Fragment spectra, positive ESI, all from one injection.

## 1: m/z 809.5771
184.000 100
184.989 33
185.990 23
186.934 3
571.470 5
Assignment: A weak lead: PE 40:6, C45H78NO8P, [M+NH4]+. A better scan would help confirm this. Retention time: 50.3 min.

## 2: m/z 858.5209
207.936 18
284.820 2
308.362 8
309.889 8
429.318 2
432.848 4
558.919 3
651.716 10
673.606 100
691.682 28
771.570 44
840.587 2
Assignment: Composition C46H78NNaO10P+; not identified further. A better scan would help confirm this. Much of the strong signal is not assigned to this ion. Retention time: 50.7 min.

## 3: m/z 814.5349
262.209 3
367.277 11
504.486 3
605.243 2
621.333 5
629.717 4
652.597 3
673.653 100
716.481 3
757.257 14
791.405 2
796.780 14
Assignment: Composition C47H77NO8P+; not identified further. A better scan would help confirm this. Much of the strong signal is not assigned to this ion. Retention time: 50.7 min.

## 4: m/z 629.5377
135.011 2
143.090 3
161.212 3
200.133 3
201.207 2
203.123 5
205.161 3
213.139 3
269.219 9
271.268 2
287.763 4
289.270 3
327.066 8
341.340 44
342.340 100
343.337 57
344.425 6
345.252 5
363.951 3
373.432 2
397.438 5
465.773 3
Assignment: Best ion formula, uncertain: C41H71O4+. What was isolated is the M+2 isotope of that ion. Retention time: 51.0 min.

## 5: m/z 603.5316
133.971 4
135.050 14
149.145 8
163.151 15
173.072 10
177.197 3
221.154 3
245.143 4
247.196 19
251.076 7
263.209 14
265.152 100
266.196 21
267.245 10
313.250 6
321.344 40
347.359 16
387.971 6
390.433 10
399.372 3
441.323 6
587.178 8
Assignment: Composition C39H71O4+; not identified further. A better scan would help confirm this. Retention time: 51.0 min.

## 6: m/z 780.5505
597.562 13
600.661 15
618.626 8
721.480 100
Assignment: Neutral losses: C3H9N to 721.480. Likely the lipid PC 36:5 (C44H79NO8P, [M]+). Retention time: 51.8 min.

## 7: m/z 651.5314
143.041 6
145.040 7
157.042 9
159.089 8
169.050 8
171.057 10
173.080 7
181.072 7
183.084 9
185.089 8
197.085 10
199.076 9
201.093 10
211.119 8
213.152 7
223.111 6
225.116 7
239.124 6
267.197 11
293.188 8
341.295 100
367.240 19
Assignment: Composition C43H71O4+; not identified further. A better scan would help confirm this. Much of the strong signal is not assigned to this ion. Retention time: 51.8 min.

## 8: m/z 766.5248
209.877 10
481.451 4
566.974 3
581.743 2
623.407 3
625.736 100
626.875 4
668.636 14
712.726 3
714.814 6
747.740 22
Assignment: Composition C43H75NO8P+; not identified further. What was isolated is the M+2 isotope of that ion. Retention time: 51.9 min.

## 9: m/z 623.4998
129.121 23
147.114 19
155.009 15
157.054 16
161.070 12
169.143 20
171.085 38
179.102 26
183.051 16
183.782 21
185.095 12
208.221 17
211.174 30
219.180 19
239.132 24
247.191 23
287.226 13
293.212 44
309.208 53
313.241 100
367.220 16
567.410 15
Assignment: Composition C41H67O4+; not identified further. A better scan would help confirm this. Much of the strong signal is not assigned to this ion. Retention time: 51.9 min.

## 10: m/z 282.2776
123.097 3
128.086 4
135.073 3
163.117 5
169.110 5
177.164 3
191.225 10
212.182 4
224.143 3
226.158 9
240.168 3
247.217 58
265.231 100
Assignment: Composition C18H36NO+; not identified further. A better scan would help confirm this. Much of the strong signal is not assigned to this ion. Retention time: 52.1 min.

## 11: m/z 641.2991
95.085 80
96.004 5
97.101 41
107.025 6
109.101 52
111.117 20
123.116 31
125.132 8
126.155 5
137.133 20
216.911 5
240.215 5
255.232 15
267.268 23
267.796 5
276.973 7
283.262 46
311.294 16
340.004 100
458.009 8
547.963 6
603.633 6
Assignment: Small ions: 109.101 C8H13+, 97.101 C7H13+, 95.085 C7H11+. No confident formula. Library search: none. Retention time: 52.3 min.

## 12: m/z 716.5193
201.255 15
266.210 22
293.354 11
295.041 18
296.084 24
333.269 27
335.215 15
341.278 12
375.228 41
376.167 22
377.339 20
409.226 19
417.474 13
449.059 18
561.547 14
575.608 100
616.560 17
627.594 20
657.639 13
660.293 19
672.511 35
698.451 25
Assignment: Best ion formula, uncertain: C39H75NO8P+. Retention time: 52.6 min.

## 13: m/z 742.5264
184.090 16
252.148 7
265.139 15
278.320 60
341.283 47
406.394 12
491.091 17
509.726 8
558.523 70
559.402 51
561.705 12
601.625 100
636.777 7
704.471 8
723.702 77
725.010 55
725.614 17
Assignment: Best ion formula, uncertain: C41H75NO8P+. What was isolated is the M+2 isotope of that ion. Retention time: 52.7 min.

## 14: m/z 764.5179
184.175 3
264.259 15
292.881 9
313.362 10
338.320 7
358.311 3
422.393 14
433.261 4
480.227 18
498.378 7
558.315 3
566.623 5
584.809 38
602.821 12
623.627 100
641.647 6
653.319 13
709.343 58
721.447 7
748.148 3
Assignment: Best ion formula, uncertain: C43H75NO8P+. A better scan would help confirm this. Much of the strong signal is not assigned to this ion. Retention time: 53.0 min.

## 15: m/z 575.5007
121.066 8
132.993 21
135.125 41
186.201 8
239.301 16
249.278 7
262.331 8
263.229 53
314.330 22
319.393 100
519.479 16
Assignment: Composition C37H67O4+; not identified further. A better scan would help confirm this. Retention time: 53.2 min.

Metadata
Organism: Mus musculus
MS platform: LTQ Orbitrap Velos
Study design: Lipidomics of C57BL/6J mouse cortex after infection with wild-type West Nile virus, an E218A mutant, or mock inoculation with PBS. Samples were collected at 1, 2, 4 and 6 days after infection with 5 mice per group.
Material: brain cortex
Extract: MPLEx chloroform/methanol, lipid phase
Strain: C57BL/6J
Treatment: West Nile virus E218A mutant
Method: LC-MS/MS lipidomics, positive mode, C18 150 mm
Time: 6 days
Data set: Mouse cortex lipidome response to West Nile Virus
Tags: omics, lipidomics, WNV
